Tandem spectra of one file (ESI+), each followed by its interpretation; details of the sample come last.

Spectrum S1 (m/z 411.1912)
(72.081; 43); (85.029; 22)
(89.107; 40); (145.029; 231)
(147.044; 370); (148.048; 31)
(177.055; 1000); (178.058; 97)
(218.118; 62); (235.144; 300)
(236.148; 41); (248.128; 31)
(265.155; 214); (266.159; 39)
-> Likely COc1cc(C=CC(=O)NCCCCNC(=O)C=Cc2ccc(O)cc2)ccc1O (C23H26N2O5, [M+H]+). Likely class: Cinnamic acids and derivatives. Confidence 0.72. Eluted at 3.4 min.
Candidates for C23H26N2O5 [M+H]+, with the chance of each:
COc1cc(C=CC(=O)NCCCCNC(=O)C=Cc2ccc(O)cc2)ccc1O (0.72)
Coumaroyl feruloylputrescine, COc1cc(C=CC(=O)N(CCCCN)C(=O)C=Cc2ccc(O)cc2)ccc1O (0.04)
none of these (0.24)
Peaks:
265.155 C14H21N2O3+ (C9H6O2 lost)
235.144 C13H19N2O2+ (piece *NCCCCNC(=O)C=Cc1ccc(O)cc1)
218.118 C13H16NO2+ (piece *CCCCNC(=O)C=Cc1ccc(O)cc1)
177.055 C10H9O3+ feruloyl acylium
147.044 C9H7O2+ coumaroyl acylium
145.029 C9H5O2+
72.081 C4H10N+

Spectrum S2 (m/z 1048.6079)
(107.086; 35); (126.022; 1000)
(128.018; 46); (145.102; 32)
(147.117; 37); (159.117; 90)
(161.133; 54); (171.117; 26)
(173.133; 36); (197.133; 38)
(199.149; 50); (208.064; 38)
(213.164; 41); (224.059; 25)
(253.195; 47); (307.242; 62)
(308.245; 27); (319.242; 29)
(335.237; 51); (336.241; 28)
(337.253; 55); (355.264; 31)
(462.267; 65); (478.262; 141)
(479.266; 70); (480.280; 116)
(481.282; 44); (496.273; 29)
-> Low-mass fragments fit 161.133 C12H17+, 159.117 C12H15+. Formula: undetermined. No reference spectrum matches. Eluted at 3.4 min.

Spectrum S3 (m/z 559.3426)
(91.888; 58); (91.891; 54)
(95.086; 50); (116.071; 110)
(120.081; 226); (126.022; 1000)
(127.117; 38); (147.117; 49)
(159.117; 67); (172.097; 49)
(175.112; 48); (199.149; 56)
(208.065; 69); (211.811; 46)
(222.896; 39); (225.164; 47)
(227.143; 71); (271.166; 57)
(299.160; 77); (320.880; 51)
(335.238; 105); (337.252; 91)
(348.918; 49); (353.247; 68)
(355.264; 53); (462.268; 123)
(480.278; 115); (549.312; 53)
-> Best ion formula, uncertain: C28H51N2O7S+. Likely class: Steroids and steroid derivatives. Confidence 0.67. Eluted at 3.4 min.
Peaks:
480.278 C26H42NO5S+ (C2H9NO2 lost)
462.268 C26H40NO4S+ (C2H11NO3 lost)
353.247 C16H37N2O4S+
337.252 C16H37N2O3S+
335.238 C16H35N2O3S+
299.160 C14H23N2O5+
271.166 C13H23N2O4+
227.143 C16H19O+
225.164 C17H21+
208.065 C7H14NO4S+
199.149 C15H19+
175.112 C12H15O+
172.097 C8H14NO3+
159.117 C12H15+
147.117 C11H15+
126.022 C2H8NO3S+
120.081 C8H10N+
116.071 C5H10NO2+
95.086 C7H11+

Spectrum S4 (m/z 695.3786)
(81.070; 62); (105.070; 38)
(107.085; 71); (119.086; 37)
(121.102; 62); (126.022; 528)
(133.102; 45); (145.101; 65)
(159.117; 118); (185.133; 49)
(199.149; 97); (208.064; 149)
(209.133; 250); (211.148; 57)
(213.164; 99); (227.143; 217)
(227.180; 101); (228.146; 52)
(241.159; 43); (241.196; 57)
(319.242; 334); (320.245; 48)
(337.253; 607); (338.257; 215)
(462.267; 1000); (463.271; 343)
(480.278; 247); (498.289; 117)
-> [M+NH4]+ of C32H55NO12S; a weak lead is CC(CCC(=O)NCCS(=O)(=O)O)C1CCC2C3C(O)CC4CC(OC5OC(CO)C(O)C(O)C5O)CCC4(C)C3CC(O)C12C or something close to it. Confidence 0.52. Eluted at 3.4 min.
Candidates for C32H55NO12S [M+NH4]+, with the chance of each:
CC(CCC(=O)NCCS(=O)(=O)O)C1CCC2C3C(O)CC4CC(OC5OC(CO)C(O)C(O)C5O)CCC4(C)C3CC(O)C12C (0.16)
none of these (0.84)
Peaks:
498.289 C26H44NO6S+ (C6H15NO6 lost)
241.196 C18H25+
241.159 C17H21O+
227.180 C17H23+
227.143 C16H19O+
213.164 C16H21+
211.148 C16H19+
208.064 C7H14NO4S+
199.149 C15H19+
185.133 C14H17+
159.117 C12H15+
145.101 C11H13+
133.102 C10H13+
126.022 C2H8NO3S+
121.102 C9H13+
107.085 C8H11+
81.070 C6H9+

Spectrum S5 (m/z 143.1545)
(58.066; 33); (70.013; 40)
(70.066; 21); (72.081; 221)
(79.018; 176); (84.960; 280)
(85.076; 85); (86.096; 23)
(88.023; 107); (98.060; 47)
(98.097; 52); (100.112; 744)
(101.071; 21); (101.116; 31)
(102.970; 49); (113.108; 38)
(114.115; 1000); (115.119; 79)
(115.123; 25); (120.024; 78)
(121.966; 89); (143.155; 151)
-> Ion C8H19N2+, likely [M+H]+ of C8H18N2; structure open. Confidence 0.74. Eluted at 3.4 min.
Peaks:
143.155 C8H19N2+ precursor
100.112 C6H14N+ (C2H5N lost)
98.097 C6H12N+ (C2H7N lost)
85.076 C4H9N2+ (C4H10 lost)
72.081 C4H10N+ (C4H9N lost)

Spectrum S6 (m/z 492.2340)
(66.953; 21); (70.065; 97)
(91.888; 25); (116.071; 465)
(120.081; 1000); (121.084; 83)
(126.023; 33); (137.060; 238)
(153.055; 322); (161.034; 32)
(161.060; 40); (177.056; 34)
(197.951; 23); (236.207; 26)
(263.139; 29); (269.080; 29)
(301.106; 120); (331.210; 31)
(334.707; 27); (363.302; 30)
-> Ion C24H34N3O8+, likely [M+H]+ of C24H33N3O8; structure open. Likely class: Carboxylic acids and derivatives. A better scan would help confirm this. Confidence 0.90. Eluted at 3.4 min.
Peaks:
301.106 C17H17O5+ (C7H17N3O3 lost)
161.060 C10H9O2+
153.055 C8H9O3+
137.060 C8H9O2+
120.081 C8H10N+
116.071 C5H10NO2+
70.065 C4H8N+

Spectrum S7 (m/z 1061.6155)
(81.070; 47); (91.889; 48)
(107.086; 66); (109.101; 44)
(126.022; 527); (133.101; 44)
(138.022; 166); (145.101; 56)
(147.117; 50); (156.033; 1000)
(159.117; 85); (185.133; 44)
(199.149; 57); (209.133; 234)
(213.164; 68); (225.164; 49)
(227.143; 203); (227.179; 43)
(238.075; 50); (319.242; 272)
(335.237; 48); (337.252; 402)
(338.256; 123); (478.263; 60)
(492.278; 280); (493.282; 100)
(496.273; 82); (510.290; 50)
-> Low-mass fragments fit 159.117 C12H15+, 147.117 C11H15+, 145.101 C11H13+, 107.086 C8H11+. Formula: undetermined. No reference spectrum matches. Eluted at 3.5 min.

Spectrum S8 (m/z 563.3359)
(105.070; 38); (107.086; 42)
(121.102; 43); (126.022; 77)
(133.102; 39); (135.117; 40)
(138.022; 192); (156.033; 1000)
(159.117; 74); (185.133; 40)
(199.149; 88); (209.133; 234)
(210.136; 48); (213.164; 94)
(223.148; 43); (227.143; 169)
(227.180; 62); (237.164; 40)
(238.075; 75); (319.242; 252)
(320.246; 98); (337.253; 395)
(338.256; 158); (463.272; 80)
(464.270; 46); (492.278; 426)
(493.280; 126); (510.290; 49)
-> Likely CC(CCC(=O)NC(CO)CS(=O)(=O)O)C1CCC2C3C(O)CC4CC(O)CCC4(C)C3CC(O)C12C (C27H47NO8S, [M+NH4]+). Likely class: Steroids and steroid derivatives. Confidence 0.70. Eluted at 3.5 min.
Candidates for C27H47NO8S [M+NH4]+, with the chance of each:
CC(CCC(=O)NC(CO)CS(=O)(=O)O)C1CCC2C3C(O)CC4CC(O)CCC4(C)C3CC(O)C12C (0.70)
none of these (0.30)
Peaks:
510.290 C27H44NO6S+ (2 H2O + NH3 lost)
492.278 C27H42NO5S+ (H9NO3 lost)
464.270 C22H42NO7S+ (C5H9NO lost)
463.272 C23H43O7S+ (C4H8N2O lost)
238.075 C8H16NO5S+ (piece *C(C)CCC(=O)NC(CO)CS(=O)(=O)O)
227.180 C17H23+
227.143 C16H19O+
213.164 C16H21+
199.149 C15H19+
159.117 C12H15+
156.033 C3H10NO4S+
138.022 C3H8NO3S+
135.117 C10H15+
126.022 C2H8NO3S+
121.102 C9H13+
107.086 C8H11+

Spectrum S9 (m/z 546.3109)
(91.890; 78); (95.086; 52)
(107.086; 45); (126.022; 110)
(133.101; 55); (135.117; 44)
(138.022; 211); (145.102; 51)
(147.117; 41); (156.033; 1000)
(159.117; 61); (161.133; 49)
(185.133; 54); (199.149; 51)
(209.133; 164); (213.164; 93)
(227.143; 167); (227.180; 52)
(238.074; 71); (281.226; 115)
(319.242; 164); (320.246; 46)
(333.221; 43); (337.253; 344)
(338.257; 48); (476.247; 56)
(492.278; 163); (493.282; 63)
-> [M+H]+ of C27H47NO8S; a weak lead is CC(CCC(=O)NC(CO)CS(=O)(=O)O)C1CCC2C3C(O)CC4CC(O)CCC4(C)C3CC(O)C12C or something close to it. Likely class: Steroids and steroid derivatives. Confidence 0.52. Eluted at 3.5 min.
Candidates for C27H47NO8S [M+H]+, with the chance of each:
CC(CCC(=O)NC(CO)CS(=O)(=O)O)C1CCC2C3C(O)CC4CC(O)CCC4(C)C3CC(O)C12C (0.41)
none of these (0.59)
Peaks:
492.278 C27H42NO5S+ (3 H2O lost)
476.247 C26H38NO5S+ (CH10O3 lost)
337.253 C24H33O+
333.221 C24H29O+
319.242 C24H31+
281.226 C21H29+
238.074 C8H16NO5S+
227.180 C17H23+
227.143 C16H19O+
213.164 C16H21+
209.133 C16H17+
199.149 C15H19+
185.133 C14H17+
161.133 C12H17+
159.117 C12H15+
156.033 C3H10NO4S+
147.117 C11H15+
145.102 C11H13+
138.022 C3H8NO3S+
135.117 C10H15+
133.101 C10H13+
126.022 C2H8NO3S+
107.086 C8H11+
95.086 C7H11+

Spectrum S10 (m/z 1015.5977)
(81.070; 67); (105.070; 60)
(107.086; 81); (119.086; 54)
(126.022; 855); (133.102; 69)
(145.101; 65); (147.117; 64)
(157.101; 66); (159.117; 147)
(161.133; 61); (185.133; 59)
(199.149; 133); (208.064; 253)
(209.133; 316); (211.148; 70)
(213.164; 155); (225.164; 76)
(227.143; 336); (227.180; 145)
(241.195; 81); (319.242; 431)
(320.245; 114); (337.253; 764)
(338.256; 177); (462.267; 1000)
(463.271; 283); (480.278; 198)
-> Low-mass fragments fit 161.133 C12H17+, 159.117 C12H15+, 157.101 C12H13+, 147.117 C11H15+, 145.101 C11H13+, 133.102 C10H13+, 119.086 C9H11+, 107.086 C8H11+, 105.070 C8H9+, 81.070 C6H9+. Formula: undetermined. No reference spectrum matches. Eluted at 3.5 min.

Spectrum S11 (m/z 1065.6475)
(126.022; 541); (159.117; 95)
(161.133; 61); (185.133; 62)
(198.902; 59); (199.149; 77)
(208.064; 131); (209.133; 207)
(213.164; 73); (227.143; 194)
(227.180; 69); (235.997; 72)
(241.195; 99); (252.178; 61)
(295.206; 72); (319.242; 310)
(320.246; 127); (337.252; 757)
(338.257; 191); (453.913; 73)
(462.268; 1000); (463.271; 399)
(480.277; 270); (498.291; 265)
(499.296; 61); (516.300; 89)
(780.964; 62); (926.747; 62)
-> Low-mass fragments fit 161.133 C12H17+, 159.117 C12H15+. Formula: undetermined. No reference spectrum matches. Eluted at 3.5 min.

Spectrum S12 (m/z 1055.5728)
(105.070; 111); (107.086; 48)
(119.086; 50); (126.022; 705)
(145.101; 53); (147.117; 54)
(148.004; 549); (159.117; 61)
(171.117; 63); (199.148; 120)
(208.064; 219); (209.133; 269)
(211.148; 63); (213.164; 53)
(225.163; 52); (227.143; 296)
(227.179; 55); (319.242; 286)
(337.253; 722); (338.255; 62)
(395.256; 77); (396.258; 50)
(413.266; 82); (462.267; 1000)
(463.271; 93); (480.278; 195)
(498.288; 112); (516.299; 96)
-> Low-mass fragments fit 171.117 C13H15+, 159.117 C12H15+, 147.117 C11H15+, 145.101 C11H13+, 105.070 C8H9+. Formula: undetermined. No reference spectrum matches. Eluted at 3.6 min.

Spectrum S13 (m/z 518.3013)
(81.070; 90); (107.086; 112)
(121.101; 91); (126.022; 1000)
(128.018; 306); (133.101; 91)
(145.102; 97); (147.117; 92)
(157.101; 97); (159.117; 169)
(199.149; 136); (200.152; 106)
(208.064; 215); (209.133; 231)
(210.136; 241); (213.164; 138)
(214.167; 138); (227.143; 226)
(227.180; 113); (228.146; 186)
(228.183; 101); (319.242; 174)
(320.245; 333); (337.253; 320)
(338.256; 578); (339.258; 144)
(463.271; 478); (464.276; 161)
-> Low-mass fragments fit 159.117 C12H15+, 157.101 C12H13+, 147.117 C11H15+, 145.102 C11H13+, 133.101 C10H13+, 121.101 C9H13+, 107.086 C8H11+, 81.070 C6H9+. Tentative formulas, best first: C31H40N3O4+ (90% of fragment height). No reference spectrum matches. Eluted at 3.6 min.

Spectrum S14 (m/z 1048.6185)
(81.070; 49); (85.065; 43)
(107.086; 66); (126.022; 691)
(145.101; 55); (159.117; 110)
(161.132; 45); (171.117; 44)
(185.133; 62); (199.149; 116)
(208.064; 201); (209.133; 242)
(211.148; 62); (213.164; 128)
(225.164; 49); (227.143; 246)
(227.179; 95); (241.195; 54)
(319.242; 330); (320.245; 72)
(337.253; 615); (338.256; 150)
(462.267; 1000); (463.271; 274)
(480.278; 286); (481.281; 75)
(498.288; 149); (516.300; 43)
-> Likely Taurocholic acid, CC(CCC(=O)NCCS(=O)(=O)O)C1CCC2C3C(O)CC4CC(O)CCC4(C)C3CC(O)C12C or a close isomer (C26H45NO7S, [2M+NH4]+). Likely class: Steroids and steroid derivatives. Another ion of the same compound would help confirm this. Confidence 0.75. Eluted at 3.6 min.
Peaks:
241.195 C18H25+
227.179 C17H23+
227.143 C16H19O+
225.164 C17H21+
213.164 C16H21+
211.148 C16H19+
208.064 C7H14NO4S+
199.149 C15H19+
185.133 C14H17+
171.117 C13H15+
161.132 C12H17+
159.117 C12H15+
145.101 C11H13+
126.022 C2H8NO3S+
107.086 C8H11+
85.065 C5H9O+
81.070 C6H9+

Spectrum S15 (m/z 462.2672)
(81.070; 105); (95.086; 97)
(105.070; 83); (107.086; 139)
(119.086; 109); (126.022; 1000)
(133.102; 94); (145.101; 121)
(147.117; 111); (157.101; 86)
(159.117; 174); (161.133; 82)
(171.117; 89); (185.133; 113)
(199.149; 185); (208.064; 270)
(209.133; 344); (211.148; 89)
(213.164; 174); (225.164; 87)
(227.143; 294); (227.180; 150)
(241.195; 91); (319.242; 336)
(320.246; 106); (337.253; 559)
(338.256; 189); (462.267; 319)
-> Best ion formula, uncertain: C26H40NO4S+. May be an in-source fragment. Confidence 0.64. Eluted at 3.7 min.
Peaks:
462.267 C26H40NO4S+ precursor
337.253 C24H33O+ (C2H7NO3S lost)
319.242 C24H31+ (C2H9NO4S lost)
241.195 C18H25+
227.180 C17H23+
227.143 C16H19O+
225.164 C17H21+
213.164 C16H21+
211.148 C16H19+
209.133 C16H17+
208.064 C7H14NO4S+
199.149 C15H19+
185.133 C14H17+
171.117 C13H15+
161.133 C12H17+
159.117 C12H15+
157.101 C12H13+
147.117 C11H15+
145.101 C11H13+
133.102 C10H13+
126.022 C2H8NO3S+
119.086 C9H11+
107.086 C8H11+
105.070 C8H9+
95.086 C7H11+
81.070 C6H9+

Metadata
Organism: Mus musculus
MS platform: Q Exactive
Study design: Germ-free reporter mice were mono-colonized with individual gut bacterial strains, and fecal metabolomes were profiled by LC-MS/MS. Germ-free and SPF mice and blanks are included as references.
Material: feces
Treatment: mono-colonized with Bifidobacterium breve
Project: Mono-Colonized GF Reporter Mice
Accession: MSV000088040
